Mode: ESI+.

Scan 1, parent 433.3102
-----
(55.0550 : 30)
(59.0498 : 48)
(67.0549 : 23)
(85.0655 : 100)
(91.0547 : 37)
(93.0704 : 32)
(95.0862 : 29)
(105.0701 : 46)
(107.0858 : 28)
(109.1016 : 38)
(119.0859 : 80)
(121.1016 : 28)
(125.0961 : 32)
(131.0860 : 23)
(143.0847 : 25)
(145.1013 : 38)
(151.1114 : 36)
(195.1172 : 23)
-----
Best ion formula, uncertain: C30H41O2+. Class: Prenol lipids. Estimated probability 0.81. Collision energy 27.5.
Peak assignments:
  195.1172: C15H15+
  151.1114: C10H15O+
  145.1013: C11H13+
  131.0860: C10H11+
  125.0961: C8H13O+
  121.1016: C9H13+
  119.0859: C9H11+
  109.1016: C8H13+
  107.0858: C8H11+
  105.0701: C8H9+
  95.0862: C7H11+
  93.0704: C7H9+
  91.0547: C7H7+
  85.0655: C5H9O+
  67.0549: C5H7+
  59.0498: C3H7O+
  55.0550: C4H7+
Ranked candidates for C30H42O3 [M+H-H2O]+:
  CC(C=CC=C(C)C=CC1=C(C)CC(O)CC1(C)C)=CC=CC=C(C)C=CC(=O)C(C)(C)O (6%)
  CC(C=CC=C(C)C=CC12OC1(C)CC(O)CC2(C)C)=CC=CC=C(C)C=CC=C(C)CO (in silico) (5%)
  something else (89%)

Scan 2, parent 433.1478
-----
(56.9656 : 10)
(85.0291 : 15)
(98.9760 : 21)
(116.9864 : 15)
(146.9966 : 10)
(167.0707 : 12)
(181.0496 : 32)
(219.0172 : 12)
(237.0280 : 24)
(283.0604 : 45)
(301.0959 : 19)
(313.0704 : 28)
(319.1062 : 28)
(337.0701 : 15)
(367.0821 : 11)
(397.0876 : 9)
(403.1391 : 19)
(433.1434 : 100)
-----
Mass differences fit CH2O to 403.1391. By mass alone: 85.0291 C4H5O2+. Collision energy 27.5.

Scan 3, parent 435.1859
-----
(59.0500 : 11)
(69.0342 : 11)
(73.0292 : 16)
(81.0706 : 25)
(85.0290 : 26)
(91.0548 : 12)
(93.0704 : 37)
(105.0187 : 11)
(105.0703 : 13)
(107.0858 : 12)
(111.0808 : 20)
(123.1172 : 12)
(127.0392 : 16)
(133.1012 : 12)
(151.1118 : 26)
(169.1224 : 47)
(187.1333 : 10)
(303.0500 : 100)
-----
Ion C19H31O11+, likely [M+H]+ of C19H30O11; structure open. Estimated probability 0.76. Collision energy 27.5.
Peak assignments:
  187.1333: C10H19O3+
  169.1224: C10H17O2+
  151.1118: C10H15O+
  133.1012: C10H13+
  127.0392: C6H7O3+
  123.1172: C9H15+
  111.0808: C7H11O+
  107.0858: C8H11+
  105.0703: C8H9+
  105.0187: C3H5O4+
  93.0704: C7H9+
  91.0548: C7H7+
  85.0290: C4H5O2+
  81.0706: C6H9+
  73.0292: C3H5O2+
  69.0342: C4H5O+
  59.0500: C3H7O+

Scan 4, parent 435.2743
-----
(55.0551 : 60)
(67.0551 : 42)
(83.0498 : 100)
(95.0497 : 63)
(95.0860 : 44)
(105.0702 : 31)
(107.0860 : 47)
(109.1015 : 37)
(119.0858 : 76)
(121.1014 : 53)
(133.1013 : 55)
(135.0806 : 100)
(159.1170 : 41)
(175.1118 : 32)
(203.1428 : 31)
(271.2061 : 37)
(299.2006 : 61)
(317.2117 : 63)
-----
Ion C25H39O6+, likely [M+H]+ of C25H38O6; structure open. Estimated probability 0.82. Collision energy 27.5.
Peak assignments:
  317.2117: C20H29O3+ loss of C5H10O3
  299.2006: C20H27O2+ loss of C5H12O4
  271.2061: C19H27O+ loss of C6H12O5
  203.1428: C14H19O+
  175.1118: C12H15O+
  159.1170: C12H15+
  135.0806: C9H11O+
  133.1013: C10H13+
  121.1014: C9H13+
  119.0858: C9H11+
  109.1015: C8H13+
  107.0860: C8H11+
  105.0702: C8H9+
  95.0860: C7H11+
  95.0497: C6H7O+
  83.0498: C5H7O+
  67.0551: C5H7+
  55.0551: C4H7+

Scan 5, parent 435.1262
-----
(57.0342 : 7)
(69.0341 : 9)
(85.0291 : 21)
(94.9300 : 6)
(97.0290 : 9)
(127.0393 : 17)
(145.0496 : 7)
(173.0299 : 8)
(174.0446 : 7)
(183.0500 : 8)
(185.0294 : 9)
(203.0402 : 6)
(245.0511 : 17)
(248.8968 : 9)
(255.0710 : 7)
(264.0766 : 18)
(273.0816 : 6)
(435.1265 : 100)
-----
By mass alone: 127.0393 C6H7O3+, 97.0290 C5H5O2+, 85.0291 C4H5O2+, 69.0341 C4H5O+, 57.0342 C3H5O+. Collision energy 27.5.

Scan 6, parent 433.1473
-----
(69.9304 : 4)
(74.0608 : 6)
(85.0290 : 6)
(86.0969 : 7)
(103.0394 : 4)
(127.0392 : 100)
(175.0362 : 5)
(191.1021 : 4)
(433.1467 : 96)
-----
By mass alone: 127.0392 C6H7O3+, 86.0969 C5H12N+, 85.0290 C4H5O2+, 74.0608 C3H8NO+. Collision energy 27.5.

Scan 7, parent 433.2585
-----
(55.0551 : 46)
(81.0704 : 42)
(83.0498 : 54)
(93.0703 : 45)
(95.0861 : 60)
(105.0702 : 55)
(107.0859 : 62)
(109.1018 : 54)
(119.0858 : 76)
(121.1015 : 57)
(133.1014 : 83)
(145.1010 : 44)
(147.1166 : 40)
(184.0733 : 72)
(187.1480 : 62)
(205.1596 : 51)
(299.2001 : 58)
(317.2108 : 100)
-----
By mass alone: 147.1166 C11H15+, 145.1010 C11H13+, 133.1014 C10H13+, 121.1015 C9H13+, 119.0858 C9H11+, 109.1018 C8H13+, 107.0859 C8H11+, 105.0702 C8H9+, 95.0861 C7H11+, 93.0703 C7H9+, 83.0498 C5H7O+, 81.0704 C6H9+. Collision energy 27.5.

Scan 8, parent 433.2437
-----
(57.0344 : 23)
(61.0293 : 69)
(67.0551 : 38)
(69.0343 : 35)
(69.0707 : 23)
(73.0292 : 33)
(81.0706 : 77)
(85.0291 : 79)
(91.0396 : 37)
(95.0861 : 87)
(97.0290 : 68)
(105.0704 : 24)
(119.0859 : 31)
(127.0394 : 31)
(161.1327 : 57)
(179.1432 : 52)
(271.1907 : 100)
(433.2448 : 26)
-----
Best ion formula, uncertain: C21H37O9+. Estimated probability 0.63. Collision energy 27.5.
Peak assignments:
  433.2448: precursor
  271.1907: C15H27O4+ loss of C6H10O5
  179.1432: C12H19O+
  161.1327: C12H17+
  127.0394: C6H7O3+
  119.0859: C9H11+
  105.0704: C8H9+
  97.0290: C5H5O2+
  95.0861: C7H11+
  91.0396: C3H7O3+
  85.0291: C4H5O2+
  81.0706: C6H9+
  73.0292: C3H5O2+
  69.0707: C5H9+
  69.0343: C4H5O+
  67.0551: C5H7+
  61.0293: C2H5O2+
  57.0344: C3H5O+

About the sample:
Organism listed for the study: Solidago canadensis
MS platform: Q Exactive
Study: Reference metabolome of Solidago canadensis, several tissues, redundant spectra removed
